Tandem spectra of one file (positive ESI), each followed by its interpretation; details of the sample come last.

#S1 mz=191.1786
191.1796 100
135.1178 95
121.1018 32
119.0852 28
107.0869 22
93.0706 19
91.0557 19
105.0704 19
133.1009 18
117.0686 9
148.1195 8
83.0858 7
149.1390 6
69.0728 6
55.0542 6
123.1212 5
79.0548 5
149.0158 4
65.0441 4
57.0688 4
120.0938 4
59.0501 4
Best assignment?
Best ion formula, uncertain: C14H23+. This scan alone may not settle the call. RT 0.9 min.

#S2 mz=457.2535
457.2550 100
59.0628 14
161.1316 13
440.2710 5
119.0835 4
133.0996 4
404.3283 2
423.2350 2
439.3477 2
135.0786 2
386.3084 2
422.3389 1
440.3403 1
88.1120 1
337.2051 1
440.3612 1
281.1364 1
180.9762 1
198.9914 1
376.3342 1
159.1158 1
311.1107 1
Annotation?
Low-mass fragments fit 161.1316 C12H17+, 159.1158 C12H15+, 88.1120 C5H14N+. RT 0.9 min.

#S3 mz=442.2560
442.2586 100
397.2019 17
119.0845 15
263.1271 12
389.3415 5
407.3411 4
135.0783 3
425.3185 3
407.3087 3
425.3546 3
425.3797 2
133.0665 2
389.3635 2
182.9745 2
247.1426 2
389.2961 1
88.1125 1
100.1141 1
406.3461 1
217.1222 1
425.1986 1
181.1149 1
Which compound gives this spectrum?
Low-mass fragments fit 119.0845 C9H11+, 88.1125 C5H14N+. RT 1.0 min.

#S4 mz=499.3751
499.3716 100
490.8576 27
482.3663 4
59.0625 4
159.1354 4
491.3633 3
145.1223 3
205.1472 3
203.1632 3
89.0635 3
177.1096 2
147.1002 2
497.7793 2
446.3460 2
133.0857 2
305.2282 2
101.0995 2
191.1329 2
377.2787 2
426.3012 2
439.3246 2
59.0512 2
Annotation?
Low-mass fragments fit 145.1223 C8H17O2+. RT 1.0 min.

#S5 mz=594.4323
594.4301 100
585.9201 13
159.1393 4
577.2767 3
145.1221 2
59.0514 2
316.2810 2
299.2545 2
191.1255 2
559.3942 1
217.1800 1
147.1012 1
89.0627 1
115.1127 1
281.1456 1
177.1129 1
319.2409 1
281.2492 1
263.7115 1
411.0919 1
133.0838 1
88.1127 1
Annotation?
Mass differences fit H2O + NH3 to 559.3942. Low-mass fragments fit 88.1127 C5H14N+. RT 1.1 min.

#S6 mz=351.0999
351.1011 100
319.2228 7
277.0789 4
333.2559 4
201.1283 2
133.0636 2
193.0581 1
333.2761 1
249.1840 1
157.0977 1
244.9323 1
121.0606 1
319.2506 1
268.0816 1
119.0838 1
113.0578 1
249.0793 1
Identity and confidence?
The ion is C19H20KO4+. Another ion of the same compound would help confirm this. RT 1.1 min.

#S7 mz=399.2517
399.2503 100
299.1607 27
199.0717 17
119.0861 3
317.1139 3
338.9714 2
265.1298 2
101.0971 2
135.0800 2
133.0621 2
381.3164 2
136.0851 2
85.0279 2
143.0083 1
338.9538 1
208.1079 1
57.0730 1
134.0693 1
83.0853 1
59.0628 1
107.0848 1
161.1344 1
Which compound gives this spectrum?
Fragment formulas: 299.1607 C12H28O6P+, 199.0717 C6H16O5P+, 135.0800 C9H11O+, 119.0861 C9H11+, 85.0279 C4H5O2+, 83.0853 C6H11+. [M+H]+ of C18H39O7P; best candidate, uncertain: Tri(butoxyethyl)phosphate, CCCCOCCOP(=O)(OCCOCCCC)OCCOCCCC. Class: Organic phosphoric acids and derivatives. Confidence 0.58. RT 1.2 min.
Structure candidates for C18H39O7P [M+H]+, most likely first: Tri(butoxyethyl)phosphate, CCCCOCCOP(=O)(OCCOCCCC)OCCOCCCC, p=71%; tris[1-(2-methylpropoxy)ethyl] phosphate, CC(C)COC(C)OP(=O)(OC(C)OCC(C)C)OC(C)OCC(C)C, p=6%; tris(1-propoxypropyl) phosphate, CCCOC(CC)OP(=O)(OC(CC)OCCC)OC(CC)OCCC, p=3%; other, p=20%

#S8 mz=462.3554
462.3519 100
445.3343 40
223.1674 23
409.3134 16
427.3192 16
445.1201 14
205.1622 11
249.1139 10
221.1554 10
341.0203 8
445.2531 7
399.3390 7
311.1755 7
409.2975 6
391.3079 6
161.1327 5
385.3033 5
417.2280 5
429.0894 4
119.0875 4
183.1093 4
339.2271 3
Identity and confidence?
Low-mass fragments fit 161.1327 C12H17+. RT 1.2 min.

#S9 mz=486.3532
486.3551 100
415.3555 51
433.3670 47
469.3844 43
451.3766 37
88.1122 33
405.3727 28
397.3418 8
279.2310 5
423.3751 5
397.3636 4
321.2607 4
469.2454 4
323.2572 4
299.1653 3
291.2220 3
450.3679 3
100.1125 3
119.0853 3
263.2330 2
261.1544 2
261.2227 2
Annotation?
Low-mass fragments fit 119.0853 C9H11+, 100.1125 C6H14N+, 88.1122 C5H14N+. RT 1.2 min.

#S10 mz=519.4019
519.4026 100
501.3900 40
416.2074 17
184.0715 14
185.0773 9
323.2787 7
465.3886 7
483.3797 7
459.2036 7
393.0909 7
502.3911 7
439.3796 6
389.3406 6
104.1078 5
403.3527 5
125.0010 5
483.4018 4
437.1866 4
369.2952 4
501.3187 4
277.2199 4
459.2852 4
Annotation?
Mass differences fit H2O to 501.3900, 2 H2O to 483.3797. Low-mass fragments fit 104.1078 C5H14NO+. RT 1.2 min.

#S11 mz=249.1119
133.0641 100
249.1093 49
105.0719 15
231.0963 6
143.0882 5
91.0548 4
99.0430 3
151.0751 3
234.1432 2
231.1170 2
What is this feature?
Formula candidates: C14H17O4+ 0.70. Top candidate: [M+H]+ of C14H16O4. RT 1.3 min.

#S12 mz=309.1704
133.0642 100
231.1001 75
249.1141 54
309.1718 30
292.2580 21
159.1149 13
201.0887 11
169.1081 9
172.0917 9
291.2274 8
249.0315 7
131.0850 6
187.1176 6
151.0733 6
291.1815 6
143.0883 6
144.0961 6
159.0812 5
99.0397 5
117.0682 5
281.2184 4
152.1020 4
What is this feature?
Best ion formula, uncertain: C17H25O5+. The call may need more than this one scan. Confidence 0.74. RT 1.3 min.
Structure candidates for C17H24O5 [M+H]+, most likely first: 15-decalonectrin, CC(=O)OC1CC2(C)C3(CO)CCC(C)=CC3OC1C21CO1, p=12%; other, p=88%

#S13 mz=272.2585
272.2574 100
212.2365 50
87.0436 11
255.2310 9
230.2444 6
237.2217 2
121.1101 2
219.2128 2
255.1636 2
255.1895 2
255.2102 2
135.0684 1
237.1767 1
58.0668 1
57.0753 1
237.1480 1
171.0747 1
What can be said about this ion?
Mass differences fit NH3 to 255.2310, C2H4O2 to 212.2365. Best ion formula, uncertain: C16H34NO2+. This scan alone may not settle the call. Confidence 0.74. RT 1.3 min.

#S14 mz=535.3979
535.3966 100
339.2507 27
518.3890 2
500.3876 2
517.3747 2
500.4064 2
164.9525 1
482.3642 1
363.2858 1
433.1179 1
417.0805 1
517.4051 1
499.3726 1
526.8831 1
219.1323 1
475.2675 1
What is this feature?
Ion C30H56NaO6+, likely [M+Na]+ of C30H56O6; structure open. Another ion of the same compound would help confirm this. Confidence 0.70. RT 1.3 min.

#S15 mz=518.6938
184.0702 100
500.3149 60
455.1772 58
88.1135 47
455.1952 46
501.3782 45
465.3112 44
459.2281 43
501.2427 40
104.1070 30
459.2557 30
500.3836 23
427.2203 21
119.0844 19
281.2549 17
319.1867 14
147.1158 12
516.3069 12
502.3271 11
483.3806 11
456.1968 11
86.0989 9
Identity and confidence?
Low-mass fragments fit 147.1158 C11H15+, 104.1070 C5H14NO+. RT 1.3 min.

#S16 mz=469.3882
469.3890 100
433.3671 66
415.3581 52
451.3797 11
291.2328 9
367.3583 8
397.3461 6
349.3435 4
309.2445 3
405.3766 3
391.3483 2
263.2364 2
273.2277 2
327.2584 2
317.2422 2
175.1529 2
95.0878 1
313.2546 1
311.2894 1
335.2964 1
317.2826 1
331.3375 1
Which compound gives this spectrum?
Mass differences fit 2 H2O to 433.3671. Peaks explained: 433.3671 C28H49O3+, 415.3581 C28H47O2+. Ion C28H53O5+, likely [M+H]+ of C28H52O5; structure open. Confidence 0.87. RT 1.6 min.

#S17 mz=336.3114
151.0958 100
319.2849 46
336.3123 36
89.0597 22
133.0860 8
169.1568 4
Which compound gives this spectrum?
Mass differences fit NH3 to 319.2849. Fragment formulas: 319.2849 C18H39O4+, 151.0958 C6H15O4+. [M+NH4]+ of C18H38O4; probably Triethylene Glycol Monododecyl Ether, CCCCCCCCCCCCOCCOCCOCCO or a near isomer. Class: Organooxygen compounds. Confidence 0.70. RT 1.9 min.
Structure candidates for C18H38O4 [M+NH4]+, most likely first: Triethylene Glycol Monododecyl Ether, CCCCCCCCCCCCOCCOCCOCCO, p=70%; 2-[2-[2-(10-methylundecoxy)ethoxy]ethoxy]ethanol, CC(C)CCCCCCCCCOCCOCCOCCO, p=6%; 2-[2-[2-(3-methylundecoxy)ethoxy]ethoxy]ethanol, CCCCCCCCC(C)CCOCCOCCOCCO, p=5%; 2-[2-[2-(9-methylundecoxy)ethoxy]ethoxy]ethanol, CCC(C)CCCCCCCCOCCOCCOCCO, p=4%; 2-[2-[2-(5-methylundecoxy)ethoxy]ethoxy]ethanol, CCCCCCC(C)CCCCOCCOCCOCCO, p=3%; other, p=12%

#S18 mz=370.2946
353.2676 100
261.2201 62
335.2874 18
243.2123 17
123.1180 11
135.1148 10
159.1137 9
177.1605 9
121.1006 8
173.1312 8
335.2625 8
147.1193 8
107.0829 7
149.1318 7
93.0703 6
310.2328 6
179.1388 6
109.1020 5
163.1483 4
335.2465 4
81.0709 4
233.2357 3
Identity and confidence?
Mass differences fit NH3 to 353.2676. Formula candidates: C21H40NO4+ 0.77. Top candidate: [M+NH4]+ of C21H36O4. Under C21H40NO4+: fragment formulas: 353.2676 C21H37O4+, 261.2201 C18H29O+, 173.1312 C13H17+, 121.1006 C9H13+. RT 1.9 min.

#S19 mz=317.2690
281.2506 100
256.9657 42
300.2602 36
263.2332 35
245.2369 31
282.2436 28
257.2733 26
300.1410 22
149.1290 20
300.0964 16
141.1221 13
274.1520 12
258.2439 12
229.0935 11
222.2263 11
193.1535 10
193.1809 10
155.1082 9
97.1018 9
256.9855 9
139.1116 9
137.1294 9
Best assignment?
Assigned ions: 139.1116 C9H15O+, 97.1018 C7H13+. Best ion formula, uncertain: C18H37O4+. RT 1.9 min.

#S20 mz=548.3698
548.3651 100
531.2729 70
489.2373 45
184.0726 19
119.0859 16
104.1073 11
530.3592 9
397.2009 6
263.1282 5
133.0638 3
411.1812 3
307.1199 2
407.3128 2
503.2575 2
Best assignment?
Mass differences fit H2O to 530.3592. Peaks explained: 184.0726 C5H15NO4P+, 119.0859 C9H11+. The ion is C28H55NO7P+. RT 2.0 min.

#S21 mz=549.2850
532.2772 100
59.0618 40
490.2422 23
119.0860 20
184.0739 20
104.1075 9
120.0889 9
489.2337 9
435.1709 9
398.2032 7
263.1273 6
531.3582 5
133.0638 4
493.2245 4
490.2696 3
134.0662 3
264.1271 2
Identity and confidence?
Low-mass fragments fit 119.0860 C9H11+, 104.1075 C5H14NO+. RT 2.0 min.

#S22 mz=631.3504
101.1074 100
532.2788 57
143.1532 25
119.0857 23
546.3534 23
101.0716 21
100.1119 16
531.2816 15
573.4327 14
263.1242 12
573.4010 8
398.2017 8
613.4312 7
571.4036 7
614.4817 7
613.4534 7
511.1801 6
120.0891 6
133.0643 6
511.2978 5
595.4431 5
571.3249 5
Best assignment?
Low-mass fragments fit 143.1532 C8H19N2+, 119.0857 C9H11+, 101.1074 C5H13N2+, 101.0716 C4H9N2O+, 100.1119 C6H14N+. RT 2.2 min.

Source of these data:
Method: positive mode QTOF
Run type: pooled QC
Project: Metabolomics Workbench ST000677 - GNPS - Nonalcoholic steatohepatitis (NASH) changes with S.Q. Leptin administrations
